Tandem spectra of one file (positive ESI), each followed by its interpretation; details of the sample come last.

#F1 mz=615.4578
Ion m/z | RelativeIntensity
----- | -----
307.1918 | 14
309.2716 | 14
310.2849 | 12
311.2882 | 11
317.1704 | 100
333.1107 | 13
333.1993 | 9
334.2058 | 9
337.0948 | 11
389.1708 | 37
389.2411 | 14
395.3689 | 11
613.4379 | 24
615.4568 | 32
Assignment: Ion formula probably C36H64NaO6+. This scan alone may not settle the call. RT = 11.2 min

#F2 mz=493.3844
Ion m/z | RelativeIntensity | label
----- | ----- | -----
223.1290 | 2 | 
269.1341 | 23 | C12H22NaO5+
270.1347 | 2 | 
381.2584 | 100 | C20H38NaO5+ loss of C8H16
382.2626 | 16 | 
493.3847 | 84 | C28H54NaO5+ precursor
Assignment: C28H54NaO5+; most likely C28H54O5 as [M+Na]+. No structure assigned. RT = 11.2 min.
Possible structures for C28H54O5 [M+Na]+ (probability): 2-ethylhexyl 6-[6-(2-ethylhexoxy)-6-oxohexoxy]hexanoate, CCCCC(CC)COC(=O)CCCCCOCCCCCC(=O)OCC(CC)CCCC (21%) | CCCCC(CC)COC(=O)CC(OCC(CC)CCCC)C(=O)OCC(CC)CCCC (in silico) (3%) | other (76%)

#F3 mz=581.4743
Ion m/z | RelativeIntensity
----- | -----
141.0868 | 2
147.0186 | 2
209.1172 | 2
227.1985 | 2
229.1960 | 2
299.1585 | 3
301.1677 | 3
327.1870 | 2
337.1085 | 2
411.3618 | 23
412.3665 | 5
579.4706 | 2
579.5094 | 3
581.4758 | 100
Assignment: Ion formula probably C33H66NaO6+. Another ion of the same compound would help confirm this. RT = 11.6 min

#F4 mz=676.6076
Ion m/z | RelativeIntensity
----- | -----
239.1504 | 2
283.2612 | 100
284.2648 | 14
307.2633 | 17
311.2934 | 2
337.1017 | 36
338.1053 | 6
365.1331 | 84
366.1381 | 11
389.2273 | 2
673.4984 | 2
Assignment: Likely CCCCCCCCCCCCCCCC(=O)OCCOCCOCCOCCOCCOCCCCCCCCCCCCC or a close isomer (C39H78O7, [M+NH4]+). RT = 11.0 min

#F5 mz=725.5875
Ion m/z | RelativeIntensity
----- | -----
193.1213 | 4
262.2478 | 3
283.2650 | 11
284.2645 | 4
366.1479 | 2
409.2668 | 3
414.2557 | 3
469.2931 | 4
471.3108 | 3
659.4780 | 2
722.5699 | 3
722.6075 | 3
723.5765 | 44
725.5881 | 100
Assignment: Ion formula probably C41H82NaO8+. Another ion of the same compound would help confirm this. RT = 11.0 min

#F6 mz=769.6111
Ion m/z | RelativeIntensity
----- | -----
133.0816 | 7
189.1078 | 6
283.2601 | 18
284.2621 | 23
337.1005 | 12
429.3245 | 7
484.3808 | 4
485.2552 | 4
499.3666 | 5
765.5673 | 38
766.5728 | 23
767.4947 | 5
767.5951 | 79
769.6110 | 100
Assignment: Ion formula probably C43H86NaO9+. Another ion of the same compound would help confirm this. RT = 10.9 min

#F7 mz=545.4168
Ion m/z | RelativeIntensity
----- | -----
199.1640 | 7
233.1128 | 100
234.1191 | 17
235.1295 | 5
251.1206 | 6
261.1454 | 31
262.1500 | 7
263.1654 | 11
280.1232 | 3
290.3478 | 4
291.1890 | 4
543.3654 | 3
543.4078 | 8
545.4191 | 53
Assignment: Ion formula probably C32H58NaO5+. This scan alone may not settle the call. RT = 10.9 min

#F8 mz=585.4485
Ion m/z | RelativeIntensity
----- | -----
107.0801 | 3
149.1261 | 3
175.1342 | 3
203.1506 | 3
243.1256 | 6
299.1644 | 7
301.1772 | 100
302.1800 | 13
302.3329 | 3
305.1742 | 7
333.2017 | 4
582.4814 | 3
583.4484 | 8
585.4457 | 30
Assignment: Ion formula probably C37H61O5+. This scan alone may not settle the call. RT = 11.1 min

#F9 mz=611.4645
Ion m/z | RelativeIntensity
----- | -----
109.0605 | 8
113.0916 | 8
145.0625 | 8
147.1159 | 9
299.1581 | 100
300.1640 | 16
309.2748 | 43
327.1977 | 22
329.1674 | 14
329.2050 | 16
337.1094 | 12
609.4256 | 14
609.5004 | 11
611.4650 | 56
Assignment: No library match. Formula: undetermined. By mass alone: 147.1159 C11H15+. RT = 11.5 min

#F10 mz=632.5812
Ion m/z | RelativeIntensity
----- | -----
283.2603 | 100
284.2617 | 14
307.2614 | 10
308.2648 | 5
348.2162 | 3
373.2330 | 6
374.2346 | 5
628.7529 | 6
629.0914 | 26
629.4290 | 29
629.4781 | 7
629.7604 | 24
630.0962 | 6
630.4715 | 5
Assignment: Ion formula probably C37H78NO6+. Some main peaks are unassigned, so the spectrum may be mixed. RT = 11.1 min

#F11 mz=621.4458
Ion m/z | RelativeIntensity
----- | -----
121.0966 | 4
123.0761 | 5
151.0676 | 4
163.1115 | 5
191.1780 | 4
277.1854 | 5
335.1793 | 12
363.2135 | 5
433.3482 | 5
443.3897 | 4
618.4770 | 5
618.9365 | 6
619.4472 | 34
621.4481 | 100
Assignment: Ion formula probably C38H62NaO5+. Another ion of the same compound would help confirm this. RT = 10.9 min

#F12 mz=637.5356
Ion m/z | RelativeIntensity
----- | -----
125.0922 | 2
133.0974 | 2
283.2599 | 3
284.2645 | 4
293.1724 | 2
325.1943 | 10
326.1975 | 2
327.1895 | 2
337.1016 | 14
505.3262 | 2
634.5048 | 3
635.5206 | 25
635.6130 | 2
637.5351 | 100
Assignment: Ion formula probably C39H73O6+. This scan alone may not settle the call. RT = 11.4 min

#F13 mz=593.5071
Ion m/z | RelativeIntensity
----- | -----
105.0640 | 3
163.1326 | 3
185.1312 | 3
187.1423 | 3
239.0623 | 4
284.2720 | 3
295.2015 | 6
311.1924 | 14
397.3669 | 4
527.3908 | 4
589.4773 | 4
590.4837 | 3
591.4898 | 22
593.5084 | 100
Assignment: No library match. Formula: undetermined. By mass alone: 163.1326 C8H19O3+. RT = 11.4 min

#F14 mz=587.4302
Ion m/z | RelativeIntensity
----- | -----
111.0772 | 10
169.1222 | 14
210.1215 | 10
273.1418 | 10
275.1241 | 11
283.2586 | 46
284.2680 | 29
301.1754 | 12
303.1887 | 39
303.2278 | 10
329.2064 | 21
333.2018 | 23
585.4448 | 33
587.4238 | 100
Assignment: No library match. Formula: undetermined. By mass alone: 169.1222 C10H17O2+. RT = 11.3 min

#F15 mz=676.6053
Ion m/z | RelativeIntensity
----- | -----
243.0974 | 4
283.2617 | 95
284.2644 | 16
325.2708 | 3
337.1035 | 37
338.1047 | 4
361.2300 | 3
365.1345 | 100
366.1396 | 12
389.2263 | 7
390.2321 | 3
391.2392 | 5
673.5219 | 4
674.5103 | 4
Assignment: Ion formula probably C39H82NO7+. RT = 11.5 min

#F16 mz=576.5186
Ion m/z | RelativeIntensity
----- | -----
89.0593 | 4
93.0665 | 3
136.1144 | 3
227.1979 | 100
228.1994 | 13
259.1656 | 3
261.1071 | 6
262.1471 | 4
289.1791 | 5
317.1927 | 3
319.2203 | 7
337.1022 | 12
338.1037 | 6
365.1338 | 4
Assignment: Composition C33H70NO6+; not identified further. This scan alone may not settle the call. Some main peaks are unassigned, so the spectrum may be mixed. RT = 11.5 min

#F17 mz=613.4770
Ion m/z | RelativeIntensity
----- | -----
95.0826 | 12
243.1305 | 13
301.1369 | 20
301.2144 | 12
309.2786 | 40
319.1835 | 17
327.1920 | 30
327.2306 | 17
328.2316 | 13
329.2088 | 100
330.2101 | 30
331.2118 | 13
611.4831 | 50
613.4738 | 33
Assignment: Ion formula probably C39H65O5+. This scan alone may not settle the call. RT = 11.3 min

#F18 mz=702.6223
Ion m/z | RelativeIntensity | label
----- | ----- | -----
119.0810 | 3 | 
133.0850 | 2 | 
183.2179 | 2 | 
261.2557 | 2 | 
309.2773 | 100 | C20H37O2+
310.2789 | 19 | 
311.2914 | 9 | 
354.3083 | 4 | 
365.1357 | 8 | 
419.2293 | 2 | 
699.4855 | 2 | 
700.5858 | 3 | 
702.6199 | 5 | C41H84NO7+ precursor
Assignment: Ion formula probably C41H84NO7+. RT = 11.5 min

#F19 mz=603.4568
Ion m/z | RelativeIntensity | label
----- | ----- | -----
125.0909 | 2 | 
227.1225 | 3 | 
235.1249 | 2 | 
317.1722 | 64 | 
318.1744 | 6 | 
319.1857 | 100 | C17H28NaO4+
320.1901 | 9 | 
365.1300 | 6 | 
411.3586 | 2 | 
412.3681 | 2 | 
413.3660 | 3 | 
429.2707 | 2 | 
601.4372 | 14 | 
603.4548 | 24 | C35H64NaO6+ precursor
Assignment: Ion formula probably C35H64NaO6+. RT = 11.0 min.
Possible structures for C35H64O6 [M+Na]+ (probability): Longifolicin, CCCCCCCCCCCCCCC(O)C1CCC(C(O)CCC(O)CCCCCCCC2=CC(C)OC2=O)O1 (4%) | Corossoline, CCCCCCCCCCCCC(O)C1CCC(C(O)CCCCC(O)CCCCCCCC2=CC(C)OC2=O)O1 (3%) | 4-deoxyannoreticuin, CCCCCCCCCCCCC(O)C1CCC(C(O)CCCCCC(O)CCCCCCC2=CC(C)OC2=O)O1 (3%) | other (90%)

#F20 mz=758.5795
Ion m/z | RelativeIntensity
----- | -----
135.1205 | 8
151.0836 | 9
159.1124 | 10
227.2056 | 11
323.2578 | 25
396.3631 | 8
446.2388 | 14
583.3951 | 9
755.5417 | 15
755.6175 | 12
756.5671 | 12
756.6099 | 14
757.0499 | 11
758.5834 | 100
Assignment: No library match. Formula: undetermined. By mass alone: 159.1124 C7H15N2O2+. RT = 11.2 min

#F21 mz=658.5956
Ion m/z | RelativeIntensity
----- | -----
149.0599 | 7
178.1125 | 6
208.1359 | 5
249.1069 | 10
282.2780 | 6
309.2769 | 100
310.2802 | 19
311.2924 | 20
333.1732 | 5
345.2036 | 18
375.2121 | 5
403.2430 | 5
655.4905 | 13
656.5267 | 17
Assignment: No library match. Tentative formulas, best first: C39H80NO6+ (41% of fragment height). If right, neutral C39H76O6, [M+NH4]+. If C39H80NO6+: assigned ions: 311.2924 C20H39O2+, 309.2769 C20H37O2+, 282.2780 C18H36NO+, 149.0599 C9H9O2+. RT = 11.2 min

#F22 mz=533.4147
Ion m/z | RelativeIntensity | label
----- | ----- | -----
109.0957 | 10 | 
131.0811 | 9 | 
133.0945 | 10 | 
135.0416 | 11 | C6H8NaO2+
158.9455 | 12 | 
219.1013 | 12 | 
247.1675 | 10 | C16H23O2+
249.1448 | 100 | C13H22NaO3+
250.1549 | 16 | C15H22O3+•
282.2718 | 10 | 
299.0566 | 10 | 
531.3886 | 16 | 
531.4144 | 17 | 
533.4147 | 16 | C31H58NaO5+ precursor
Assignment: Ion formula probably C31H58NaO5+. RT = 11.3 min

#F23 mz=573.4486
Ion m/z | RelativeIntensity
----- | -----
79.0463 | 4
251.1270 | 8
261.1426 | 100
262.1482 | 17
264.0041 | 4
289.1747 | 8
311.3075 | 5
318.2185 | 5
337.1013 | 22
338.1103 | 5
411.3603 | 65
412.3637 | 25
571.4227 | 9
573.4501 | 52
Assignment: Composition C36H61O5+; not identified further. This scan alone may not settle the call. Some main peaks are unassigned, so the spectrum may be mixed. RT = 11.2 min

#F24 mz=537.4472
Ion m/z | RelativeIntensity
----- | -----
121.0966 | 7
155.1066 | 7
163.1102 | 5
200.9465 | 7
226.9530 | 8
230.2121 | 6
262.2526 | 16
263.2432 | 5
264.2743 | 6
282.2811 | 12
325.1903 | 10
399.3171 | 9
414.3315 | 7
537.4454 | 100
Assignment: Ion formula probably C31H62NaO5+. Another ion of the same compound would help confirm this. RT = 11.6 min

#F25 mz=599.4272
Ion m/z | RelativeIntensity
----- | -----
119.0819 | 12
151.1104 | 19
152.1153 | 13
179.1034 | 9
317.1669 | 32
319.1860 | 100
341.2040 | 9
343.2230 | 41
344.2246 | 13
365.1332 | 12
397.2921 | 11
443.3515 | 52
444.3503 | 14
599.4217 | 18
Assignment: Ion formula probably C37H59O6+. This scan alone may not settle the call. Some main peaks are unassigned, so the spectrum may be mixed. RT = 11.1 min

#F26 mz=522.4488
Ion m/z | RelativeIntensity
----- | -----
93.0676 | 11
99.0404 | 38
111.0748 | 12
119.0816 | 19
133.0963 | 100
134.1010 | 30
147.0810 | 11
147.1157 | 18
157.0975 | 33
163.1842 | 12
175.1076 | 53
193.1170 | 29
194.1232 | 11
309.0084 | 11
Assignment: Ion formula probably C32H60NO4+. This scan alone may not settle the call. Some main peaks are unassigned, so the spectrum may be mixed. RT = 11.5 min

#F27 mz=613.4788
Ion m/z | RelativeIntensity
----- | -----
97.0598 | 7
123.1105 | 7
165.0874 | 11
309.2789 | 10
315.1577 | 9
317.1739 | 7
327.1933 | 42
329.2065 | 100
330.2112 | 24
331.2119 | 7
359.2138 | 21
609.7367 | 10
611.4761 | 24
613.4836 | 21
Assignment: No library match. Formula: undetermined. RT = 11.0 min

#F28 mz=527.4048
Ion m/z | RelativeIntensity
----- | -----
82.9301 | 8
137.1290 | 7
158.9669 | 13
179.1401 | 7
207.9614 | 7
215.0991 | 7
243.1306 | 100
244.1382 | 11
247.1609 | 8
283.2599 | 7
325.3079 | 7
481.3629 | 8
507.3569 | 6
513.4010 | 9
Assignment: Ion formula probably C29H55N2O6+. This scan alone may not settle the call. Some main peaks are unassigned, so the spectrum may be mixed. RT = 11.4 min

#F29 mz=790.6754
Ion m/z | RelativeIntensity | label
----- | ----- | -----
261.1118 | 4 | C15H17O4+
283.2636 | 6 | C18H35O2+
307.2579 | 4 | 
309.2772 | 100 | C20H37O2+
310.2480 | 5 | 
310.2830 | 24 | 
327.2094 | 6 | 
365.1466 | 5 | 
409.3864 | 4 | 
564.3640 | 4 | 
787.5682 | 9 | 
788.5403 | 5 | 
788.5902 | 10 | 
790.6655 | 11 | C45H92NO9+ precursor
Assignment: C45H92NO9+; most likely C45H88O9 as [M+NH4]+. No structure assigned. This scan alone may not settle the call. RT = 11.0 min.
Possible structures for C45H88O9 [M+NH4]+ (probability): CCCCCCCCC=CCCCCCCCC(=O)OCCOCCOCCOCCOCCOCCOCCOCCCCCCCCCCCCC (in silico) (15%) | other (85%)

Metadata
Sample origin: Homo sapiens
Mass spectrometer: maXis
Study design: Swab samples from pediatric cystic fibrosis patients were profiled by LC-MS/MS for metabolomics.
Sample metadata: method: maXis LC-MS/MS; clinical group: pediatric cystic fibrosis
Dataset: Pediatric CF samples
Keywords: Cystic fibrosis, pediatric
